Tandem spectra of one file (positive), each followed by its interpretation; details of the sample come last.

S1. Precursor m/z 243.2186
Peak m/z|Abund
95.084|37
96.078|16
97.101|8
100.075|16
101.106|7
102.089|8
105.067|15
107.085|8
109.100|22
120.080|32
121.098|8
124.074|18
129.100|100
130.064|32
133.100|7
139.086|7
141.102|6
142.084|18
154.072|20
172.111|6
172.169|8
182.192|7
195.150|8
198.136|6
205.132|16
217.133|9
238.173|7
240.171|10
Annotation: Fragments with one fitting formula: 101.106 C5H13N2+. No confident formula. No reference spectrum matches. RT = 375 s

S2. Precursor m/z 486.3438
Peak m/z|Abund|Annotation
100.110|10|C6H14N+
110.070|2|
114.090|5|C6H12NO+
116.070|3|
129.101|6|
144.079|92|C10H10N+
145.082|9|
161.107|54|C10H13N2+
162.110|8|
185.165|11|C10H21N2O+
199.180|37|C11H23N2O+
200.183|7|
213.159|7|C11H21N2O2+
217.134|2|
227.175|76|
228.179|11|
229.154|4|
257.199|2|
260.175|100|C15H22N3O+
261.179|15|
262.179|3|
274.189|4|
326.244|39|
327.246|5|
373.261|6|C26H33N2+
374.208|2|
416.989|4|
486.344|15|C27H44N5O3+ (precursor)
Annotation: Ion formula probably C27H44N5O3+. RT = 385 s

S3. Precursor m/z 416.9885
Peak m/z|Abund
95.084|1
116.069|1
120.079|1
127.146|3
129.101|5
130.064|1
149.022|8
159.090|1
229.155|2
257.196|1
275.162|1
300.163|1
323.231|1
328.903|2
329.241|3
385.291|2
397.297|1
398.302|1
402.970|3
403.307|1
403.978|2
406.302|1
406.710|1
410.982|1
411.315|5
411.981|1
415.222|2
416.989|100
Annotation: Fragments with one fitting formula: 127.146 C9H19+, 116.069 C5H10NO2+. No confident formula. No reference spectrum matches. RT = 384 s

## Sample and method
Organism or sample type: Xenorhabdus
Instrument: impact
Preparation in this study: Bacterial culture extracts analysed by UPLC-HRMS on a Bruker impact QTOF instrument.
Project: Xenorhabdus Photorhabdus GoetheUni
MassIVE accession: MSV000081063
